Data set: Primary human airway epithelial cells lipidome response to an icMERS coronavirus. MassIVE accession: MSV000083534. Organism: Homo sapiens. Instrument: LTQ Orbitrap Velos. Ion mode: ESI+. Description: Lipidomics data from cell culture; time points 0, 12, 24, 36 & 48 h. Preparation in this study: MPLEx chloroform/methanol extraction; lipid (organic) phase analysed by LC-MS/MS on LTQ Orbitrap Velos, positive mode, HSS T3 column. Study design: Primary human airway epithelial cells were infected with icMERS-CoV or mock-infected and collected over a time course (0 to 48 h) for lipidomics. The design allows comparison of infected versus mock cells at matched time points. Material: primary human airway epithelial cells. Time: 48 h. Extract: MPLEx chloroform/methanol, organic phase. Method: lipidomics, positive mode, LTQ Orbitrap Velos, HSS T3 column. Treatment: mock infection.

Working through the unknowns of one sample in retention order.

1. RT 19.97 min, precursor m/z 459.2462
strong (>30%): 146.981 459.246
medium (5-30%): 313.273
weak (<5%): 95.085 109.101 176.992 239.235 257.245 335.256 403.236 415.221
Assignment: Tentatively C=COP(=O)(O)OCC(O)COC(=O)CCCCCCCCCCCCCCC or a related isomer (C21H41O7P, [M+Na]+). Class: Glycerophospholipids.
Annotated peaks: 459.246 precursor; 415.221 C19H37NaO6P+; 313.273 C19H37O3+; 146.981 C2H5NaO4P+
Candidates for C21H41O7P [M+Na]+, with the chance of each: C=COP(=O)(O)OCC(O)COC(=O)CCCCCCCCCCCCCCC: 0.25; CCCCCCCCCCCCCCCC(=O)OCC(O)COP1(=O)OCCO1 (in silico): 0.10; other: 0.65

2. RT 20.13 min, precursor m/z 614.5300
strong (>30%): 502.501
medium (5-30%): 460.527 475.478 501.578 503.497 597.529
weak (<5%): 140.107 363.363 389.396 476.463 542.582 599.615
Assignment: Likely inorganic or metal-containing ion.

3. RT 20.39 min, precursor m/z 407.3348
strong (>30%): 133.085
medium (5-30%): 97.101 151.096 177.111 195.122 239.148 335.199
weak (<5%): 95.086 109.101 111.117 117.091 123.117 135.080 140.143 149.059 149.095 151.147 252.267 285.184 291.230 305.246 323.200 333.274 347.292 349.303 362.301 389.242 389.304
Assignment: Likely formula C22H46O6 ([M+H]+, ion C22H47O6+). Class: Organooxygen compounds.
Annotated peaks: 239.148 C10H23O6+; 195.122 C8H19O5+; 151.096 C6H15O4+; 111.117 C8H15+; 97.101 C7H13+
Candidates for C22H46O6 [M+H]+, with the chance of each: Laureth-5, CCCCCCCCCCCCOCCOCCOCCOCCOCCO: 0.30; CCCCCCCCC(C)CCOCCOCCOCCOCCOCCO: 0.03; other: 0.67

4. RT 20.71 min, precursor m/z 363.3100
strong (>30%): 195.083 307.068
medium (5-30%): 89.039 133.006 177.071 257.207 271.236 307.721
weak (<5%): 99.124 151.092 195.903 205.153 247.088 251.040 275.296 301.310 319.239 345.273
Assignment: Ion formula probably C20H43O5+. This scan alone may not settle the call. Some main peaks are unassigned, so the spectrum may be mixed.

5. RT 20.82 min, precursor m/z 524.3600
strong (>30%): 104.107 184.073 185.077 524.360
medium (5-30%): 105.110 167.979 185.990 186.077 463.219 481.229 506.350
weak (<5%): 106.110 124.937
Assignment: Ion formula C26H53NO7P+; adduct and structure open. The selected precursor is its M+2 isotope peak.

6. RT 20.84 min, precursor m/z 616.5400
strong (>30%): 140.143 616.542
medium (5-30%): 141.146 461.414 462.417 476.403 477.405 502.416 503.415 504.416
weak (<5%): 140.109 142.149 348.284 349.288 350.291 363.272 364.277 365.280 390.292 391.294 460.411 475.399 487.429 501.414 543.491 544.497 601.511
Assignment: Likely inorganic or metal-containing ion. This scan alone may not settle the call.

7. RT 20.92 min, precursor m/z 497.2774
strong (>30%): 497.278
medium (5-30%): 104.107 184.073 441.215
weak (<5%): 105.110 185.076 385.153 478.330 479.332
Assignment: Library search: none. No formula scored well. Neutral losses: C4H8 to 441.215. By mass alone: 104.107 C5H14NO+. Often a marker: 104.107 (choline); isomers are possible.

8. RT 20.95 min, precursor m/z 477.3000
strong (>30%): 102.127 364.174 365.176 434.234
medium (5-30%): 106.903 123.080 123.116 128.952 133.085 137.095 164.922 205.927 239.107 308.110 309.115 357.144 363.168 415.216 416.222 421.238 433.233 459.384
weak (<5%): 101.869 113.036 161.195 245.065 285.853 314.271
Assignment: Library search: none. No formula scored well. Neutral losses: C4H8 to 421.238. By mass alone: 123.116 C9H15+, 123.080 C8H11O+, 102.127 C6H16N+.

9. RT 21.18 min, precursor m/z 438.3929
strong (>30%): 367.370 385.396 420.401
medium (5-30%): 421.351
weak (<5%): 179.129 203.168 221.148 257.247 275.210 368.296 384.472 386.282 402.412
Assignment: Ion formula C27H52NO3+; adduct and structure open. This scan alone may not settle the call. Some main peaks are unassigned, so the spectrum may be mixed.

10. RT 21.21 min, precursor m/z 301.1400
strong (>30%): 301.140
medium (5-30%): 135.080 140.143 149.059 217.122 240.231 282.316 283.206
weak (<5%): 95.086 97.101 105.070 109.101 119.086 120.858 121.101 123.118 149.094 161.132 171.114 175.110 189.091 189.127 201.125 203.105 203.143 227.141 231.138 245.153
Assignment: Ion formula probably C16H22NaO4+. This scan alone may not settle the call.
Annotated peaks: 301.140 precursor; 231.138 C15H19O2+; 227.141 C14H20NaO+; 217.122 C14H17O2+; 203.143 C14H19O+; 203.105 C13H15O2+; 201.125 C12H18NaO+; 189.127 C13H17O+; 189.091 C12H13O2+; 161.132 C12H17+; 149.094 C8H14NaO+; 149.059 C9H9O2+; 135.080 C9H11O+; 123.118 C9H15+; 121.101 C9H13+; 119.086 C9H11+; 109.101 C8H13+; 105.070 C8H9+; 97.101 C7H13+; 95.086 C7H11+

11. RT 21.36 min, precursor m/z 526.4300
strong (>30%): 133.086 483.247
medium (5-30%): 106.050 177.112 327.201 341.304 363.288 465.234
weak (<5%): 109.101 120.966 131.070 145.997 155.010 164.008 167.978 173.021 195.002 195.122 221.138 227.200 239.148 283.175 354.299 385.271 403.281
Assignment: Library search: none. No formula scored well. By mass alone: 133.086 C6H13O3+, 106.050 C3H8NO3+. Often a marker: 133.086 (polyethylene glycol unit); isomers are possible.

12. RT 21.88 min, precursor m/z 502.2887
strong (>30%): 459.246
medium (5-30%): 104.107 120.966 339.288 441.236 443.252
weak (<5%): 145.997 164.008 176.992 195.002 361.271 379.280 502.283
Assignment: Probably LPE 18:1, C23H46NO7P, as [M+Na]+.
Annotated peaks: 459.246 C21H41NaO7P+; 443.252 C21H41NaO6P+; 441.236 C21H39NaO6P+; 339.288 C21H39O3+; 195.002 C3H9NaO6P+; 104.107 C5H14NO+

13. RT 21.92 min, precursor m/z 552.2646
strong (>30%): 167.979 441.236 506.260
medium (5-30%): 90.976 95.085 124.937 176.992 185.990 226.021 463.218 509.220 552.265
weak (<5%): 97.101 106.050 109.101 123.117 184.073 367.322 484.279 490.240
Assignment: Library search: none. No formula scored well. Neutral losses: CH2O2 to 506.260. By mass alone: 95.085 C7H11+.

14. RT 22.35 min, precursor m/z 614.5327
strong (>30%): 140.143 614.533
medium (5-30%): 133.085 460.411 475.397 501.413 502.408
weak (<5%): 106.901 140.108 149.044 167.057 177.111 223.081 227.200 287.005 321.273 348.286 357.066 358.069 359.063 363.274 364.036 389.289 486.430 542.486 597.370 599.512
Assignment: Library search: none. Formula candidates: C36H72NO6+, score 0.81. If C36H72NO6+: fragments: 502.408 C28H56NO6+, 501.413 C29H57O6+, 475.397 C27H55O6+, 389.289 C21H41O6+, 363.274 C19H39O6+, 227.200 C14H27O2+.

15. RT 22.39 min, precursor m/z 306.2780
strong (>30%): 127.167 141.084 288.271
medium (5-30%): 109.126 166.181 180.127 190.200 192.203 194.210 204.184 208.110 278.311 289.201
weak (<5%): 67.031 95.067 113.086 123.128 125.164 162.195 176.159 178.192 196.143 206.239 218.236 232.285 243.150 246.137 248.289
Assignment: Ion formula probably C20H36NO+. Some main peaks are unassigned, so the spectrum may be mixed.

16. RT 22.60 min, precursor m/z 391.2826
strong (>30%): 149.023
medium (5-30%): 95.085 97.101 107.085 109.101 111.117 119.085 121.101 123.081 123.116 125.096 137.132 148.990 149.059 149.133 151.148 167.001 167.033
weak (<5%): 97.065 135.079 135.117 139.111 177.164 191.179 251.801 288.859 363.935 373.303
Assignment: Likely formula C24H38O4 ([M+H]+, ion C24H39O4+).
Annotated peaks: 191.179 C14H23+; 167.033 C8H7O4+; 151.148 C11H19+; 149.133 C11H17+; 149.059 C9H9O2+; 149.023 C8H5O3+; 137.132 C10H17+; 135.079 C9H11O+; 125.096 C8H13O+; 123.116 C9H15+; 123.081 C8H11O+; 121.101 C9H13+; 119.085 C9H11+; 111.117 C8H15+; 109.101 C8H13+; 107.085 C8H11+; 97.101 C7H13+; 95.085 C7H11+

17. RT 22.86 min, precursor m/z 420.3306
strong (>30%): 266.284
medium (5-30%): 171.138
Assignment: Ion formula probably C22H46NO6+.
Annotated peaks: 266.284 C18H36N+; 171.138 C10H19O2+

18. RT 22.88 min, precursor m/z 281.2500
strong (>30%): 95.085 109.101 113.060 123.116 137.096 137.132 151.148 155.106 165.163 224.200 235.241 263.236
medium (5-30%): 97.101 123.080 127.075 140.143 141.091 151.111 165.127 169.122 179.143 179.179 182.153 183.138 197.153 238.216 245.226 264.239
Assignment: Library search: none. No formula scored well.

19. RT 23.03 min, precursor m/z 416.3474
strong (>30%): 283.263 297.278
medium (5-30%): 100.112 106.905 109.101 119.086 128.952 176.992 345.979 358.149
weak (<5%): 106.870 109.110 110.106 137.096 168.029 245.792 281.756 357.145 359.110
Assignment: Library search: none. Formula candidates: C22H46N3O4+, score 0.09. By mass alone: 109.101 C8H13+, 100.112 C6H14N+.
